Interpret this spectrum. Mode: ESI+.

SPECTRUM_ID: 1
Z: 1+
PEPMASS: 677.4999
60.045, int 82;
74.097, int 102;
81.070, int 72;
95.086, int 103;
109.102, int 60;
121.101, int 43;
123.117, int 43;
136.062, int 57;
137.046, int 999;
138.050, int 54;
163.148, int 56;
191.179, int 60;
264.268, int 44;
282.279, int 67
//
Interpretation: Fragments with one fitting formula: 163.148 C12H19+, 137.046 C5H5N4O+, 136.062 C5H6N5+, 109.102 C8H13+, 95.086 C7H11+. tR 749 s.

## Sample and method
Source given for the study: environmental samples
Instrument: Q Exactive HF
Preparation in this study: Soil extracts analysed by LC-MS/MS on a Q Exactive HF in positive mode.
Setting: forest
Method: positive mode LC-MS/MS, Q Exactive HF
Material: forest soil
Dataset: Tuebingen Forest Soil Meta-Metabolome
Repository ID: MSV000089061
